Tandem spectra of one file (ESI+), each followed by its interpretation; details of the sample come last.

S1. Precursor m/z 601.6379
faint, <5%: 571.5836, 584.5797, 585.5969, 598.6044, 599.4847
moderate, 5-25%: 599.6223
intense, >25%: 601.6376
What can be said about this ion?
Tentative formulas, best first: C41H81N2+ 0.10. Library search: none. Observed at 604 s.

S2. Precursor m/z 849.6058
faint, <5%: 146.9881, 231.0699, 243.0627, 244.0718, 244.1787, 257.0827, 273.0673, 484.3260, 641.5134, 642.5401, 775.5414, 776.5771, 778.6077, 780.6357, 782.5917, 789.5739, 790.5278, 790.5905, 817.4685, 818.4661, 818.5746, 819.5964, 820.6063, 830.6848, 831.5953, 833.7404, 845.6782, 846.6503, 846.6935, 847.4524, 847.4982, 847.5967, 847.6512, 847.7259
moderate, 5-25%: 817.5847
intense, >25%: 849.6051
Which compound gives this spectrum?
Precursor loses H2O to 831.5953, CH2O to 819.5964, CH4O to 817.5847. No formula scored well. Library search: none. Observed at 605 s.

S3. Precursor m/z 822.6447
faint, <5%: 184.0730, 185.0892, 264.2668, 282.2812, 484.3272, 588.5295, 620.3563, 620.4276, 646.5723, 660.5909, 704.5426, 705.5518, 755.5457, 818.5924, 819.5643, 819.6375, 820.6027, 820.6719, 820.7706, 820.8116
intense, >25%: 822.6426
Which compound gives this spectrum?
Tentative composition C46H89NNaO9+. A better scan would help confirm this. Observed at 606 s.

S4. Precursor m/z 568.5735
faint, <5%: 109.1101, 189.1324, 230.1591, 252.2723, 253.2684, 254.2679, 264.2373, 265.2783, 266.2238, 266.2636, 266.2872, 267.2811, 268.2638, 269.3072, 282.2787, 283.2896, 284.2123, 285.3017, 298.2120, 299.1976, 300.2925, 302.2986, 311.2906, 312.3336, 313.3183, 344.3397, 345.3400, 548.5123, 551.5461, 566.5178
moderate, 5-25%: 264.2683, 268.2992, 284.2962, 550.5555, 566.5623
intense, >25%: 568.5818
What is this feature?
Likely inorganic or metal-containing ion. A better scan would help confirm this. Observed at 614 s.

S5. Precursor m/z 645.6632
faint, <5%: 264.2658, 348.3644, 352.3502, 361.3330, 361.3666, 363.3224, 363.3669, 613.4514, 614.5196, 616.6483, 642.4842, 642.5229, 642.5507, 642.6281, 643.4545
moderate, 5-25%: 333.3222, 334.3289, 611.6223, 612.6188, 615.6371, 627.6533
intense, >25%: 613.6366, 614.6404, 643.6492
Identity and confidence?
Likely inorganic or metal-containing ion. Observed at 615 s.

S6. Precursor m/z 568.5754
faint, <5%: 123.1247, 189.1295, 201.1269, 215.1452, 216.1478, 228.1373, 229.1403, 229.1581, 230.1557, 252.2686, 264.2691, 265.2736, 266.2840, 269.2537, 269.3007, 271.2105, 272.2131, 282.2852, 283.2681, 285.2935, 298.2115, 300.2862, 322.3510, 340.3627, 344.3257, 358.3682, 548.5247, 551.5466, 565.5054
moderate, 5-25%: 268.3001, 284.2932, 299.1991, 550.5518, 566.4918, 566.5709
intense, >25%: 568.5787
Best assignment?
Likely inorganic or metal-containing ion. A better scan would help confirm this. Observed at 619 s.

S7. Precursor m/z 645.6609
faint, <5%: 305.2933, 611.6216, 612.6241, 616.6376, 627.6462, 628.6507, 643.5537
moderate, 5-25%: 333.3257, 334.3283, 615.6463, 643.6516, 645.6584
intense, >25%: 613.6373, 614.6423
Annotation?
Likely inorganic or metal-containing ion. Observed at 623 s.

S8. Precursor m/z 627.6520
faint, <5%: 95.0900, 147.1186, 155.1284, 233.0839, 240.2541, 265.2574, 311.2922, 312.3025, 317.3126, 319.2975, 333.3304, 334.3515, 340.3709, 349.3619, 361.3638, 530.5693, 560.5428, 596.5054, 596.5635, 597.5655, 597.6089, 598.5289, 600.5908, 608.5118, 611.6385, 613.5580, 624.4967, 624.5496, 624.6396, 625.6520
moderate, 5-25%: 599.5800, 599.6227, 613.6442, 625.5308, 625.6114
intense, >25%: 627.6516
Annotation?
Precursor loses C2H4 to 599.6227. No formula scored well. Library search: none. Observed at 624 s.

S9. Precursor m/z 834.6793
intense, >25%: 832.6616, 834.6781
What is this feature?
Tentative composition C50H92NO8+. Observed at 626 s.

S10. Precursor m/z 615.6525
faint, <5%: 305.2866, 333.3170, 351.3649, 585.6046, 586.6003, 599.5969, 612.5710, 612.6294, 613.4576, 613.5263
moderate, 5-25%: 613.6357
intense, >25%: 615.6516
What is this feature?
Tentative formulas, best first: C42H83N2+ 0.31. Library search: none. Observed at 629 s.

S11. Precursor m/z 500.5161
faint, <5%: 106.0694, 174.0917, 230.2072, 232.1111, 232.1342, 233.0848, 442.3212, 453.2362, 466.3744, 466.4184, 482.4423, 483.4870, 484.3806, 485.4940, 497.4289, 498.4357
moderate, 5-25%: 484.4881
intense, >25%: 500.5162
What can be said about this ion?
Tentative composition C35H66N+. Observed at 630 s.
Peak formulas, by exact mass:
- 500.5162 = C35H66N+ precursor
- 484.4881 = C34H62N+ (CH4 lost)

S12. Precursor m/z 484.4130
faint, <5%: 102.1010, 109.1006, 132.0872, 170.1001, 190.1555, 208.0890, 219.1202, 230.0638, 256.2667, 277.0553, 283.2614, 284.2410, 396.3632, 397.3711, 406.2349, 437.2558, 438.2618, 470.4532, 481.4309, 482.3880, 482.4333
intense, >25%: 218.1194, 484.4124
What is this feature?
Tentative formulas, best first: C32H54NO2+ 0.74. Top candidate: [M+H]+ of C32H53NO2. Assuming C32H54NO2+: assigned ions: 396.3632 C28H46N+, 218.1194 C13H16NO2+, 109.1006 C8H13+. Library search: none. Observed at 633 s.

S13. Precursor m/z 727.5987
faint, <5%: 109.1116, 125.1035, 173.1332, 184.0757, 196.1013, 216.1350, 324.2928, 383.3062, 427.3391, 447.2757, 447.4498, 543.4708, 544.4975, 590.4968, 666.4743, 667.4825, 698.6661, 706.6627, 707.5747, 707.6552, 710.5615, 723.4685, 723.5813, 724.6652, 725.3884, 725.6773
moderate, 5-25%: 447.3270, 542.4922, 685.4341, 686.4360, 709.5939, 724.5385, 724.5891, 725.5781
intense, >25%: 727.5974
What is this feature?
Precursor loses H2O to 709.5939. Small ions: 173.1332 C13H17+. No formula scored well. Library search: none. Observed at 635 s.

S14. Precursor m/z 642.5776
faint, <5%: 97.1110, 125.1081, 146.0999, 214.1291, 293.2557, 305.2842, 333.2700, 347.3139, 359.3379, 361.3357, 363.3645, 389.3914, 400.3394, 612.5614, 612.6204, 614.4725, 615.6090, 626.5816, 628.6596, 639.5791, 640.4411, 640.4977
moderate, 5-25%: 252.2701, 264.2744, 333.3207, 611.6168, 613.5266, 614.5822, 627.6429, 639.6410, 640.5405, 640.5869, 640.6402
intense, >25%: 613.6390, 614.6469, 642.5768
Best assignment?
Tentative composition C42H76NO3+. A better scan would help confirm this. Observed at 636 s.

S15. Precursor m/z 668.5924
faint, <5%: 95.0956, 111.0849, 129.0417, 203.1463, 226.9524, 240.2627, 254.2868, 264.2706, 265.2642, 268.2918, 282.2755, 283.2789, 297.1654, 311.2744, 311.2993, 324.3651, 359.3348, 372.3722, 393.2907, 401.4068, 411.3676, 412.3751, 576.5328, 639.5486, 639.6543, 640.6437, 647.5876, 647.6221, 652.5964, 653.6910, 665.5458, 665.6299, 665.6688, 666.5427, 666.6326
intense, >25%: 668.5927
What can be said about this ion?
Tentative composition C44H78NO3+. A better scan would help confirm this. Observed at 639 s.

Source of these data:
Source given for the study: animalia
Mass spectrometer: maXis
Preparation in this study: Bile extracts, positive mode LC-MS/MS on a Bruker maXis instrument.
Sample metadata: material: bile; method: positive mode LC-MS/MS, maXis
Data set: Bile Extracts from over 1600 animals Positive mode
Tags: Bile Acids, Animals, Bile Salts
Repository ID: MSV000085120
